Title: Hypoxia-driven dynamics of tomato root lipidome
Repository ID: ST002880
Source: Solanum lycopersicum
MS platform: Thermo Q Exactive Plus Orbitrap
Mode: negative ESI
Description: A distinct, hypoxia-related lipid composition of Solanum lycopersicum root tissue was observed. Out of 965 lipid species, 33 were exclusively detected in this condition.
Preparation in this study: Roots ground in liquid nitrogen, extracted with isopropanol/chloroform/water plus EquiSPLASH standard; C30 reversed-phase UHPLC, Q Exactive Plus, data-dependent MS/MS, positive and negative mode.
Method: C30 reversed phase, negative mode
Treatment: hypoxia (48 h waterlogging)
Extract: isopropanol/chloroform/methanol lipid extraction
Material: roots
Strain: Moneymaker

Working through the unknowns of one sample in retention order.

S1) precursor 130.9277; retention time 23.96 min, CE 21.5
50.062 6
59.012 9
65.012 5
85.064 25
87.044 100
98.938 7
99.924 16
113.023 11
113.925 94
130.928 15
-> Reads as inorganic or metal-containing ion. (p = 0.80) The spectrum may be mixed.

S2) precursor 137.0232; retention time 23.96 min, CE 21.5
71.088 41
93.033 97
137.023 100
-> Reads as inorganic or metal-containing ion. A better scan would help confirm this. (p = 0.78) The spectrum may be mixed.

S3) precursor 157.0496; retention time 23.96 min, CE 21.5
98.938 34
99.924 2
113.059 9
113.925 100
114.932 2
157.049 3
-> Reads as inorganic or metal-containing ion. (p = 0.80) The spectrum may be mixed.

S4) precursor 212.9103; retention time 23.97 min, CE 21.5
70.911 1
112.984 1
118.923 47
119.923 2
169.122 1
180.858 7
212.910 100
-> Reads as inorganic or metal-containing ion. (p = 0.80)

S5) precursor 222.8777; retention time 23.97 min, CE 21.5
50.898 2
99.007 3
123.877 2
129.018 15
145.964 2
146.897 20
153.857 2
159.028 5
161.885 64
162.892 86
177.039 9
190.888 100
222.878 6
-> Reads as inorganic or metal-containing ion. (p = 0.80)

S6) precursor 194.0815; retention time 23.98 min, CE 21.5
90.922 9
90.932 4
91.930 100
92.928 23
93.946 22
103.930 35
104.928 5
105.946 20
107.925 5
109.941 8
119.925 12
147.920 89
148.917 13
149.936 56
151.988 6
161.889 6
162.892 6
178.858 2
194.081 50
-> Reads as inorganic or metal-containing ion. (p = 0.80) The spectrum may be mixed.

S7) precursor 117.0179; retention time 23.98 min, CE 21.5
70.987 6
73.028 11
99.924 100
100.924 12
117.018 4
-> Reads as inorganic or metal-containing ion. A better scan would help confirm this. (p = 0.78) The spectrum may be mixed.

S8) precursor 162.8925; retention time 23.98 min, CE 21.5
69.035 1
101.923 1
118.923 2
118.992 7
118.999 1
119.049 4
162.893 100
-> Reads as inorganic or metal-containing ion. A better scan would help confirm this. (p = 0.78)
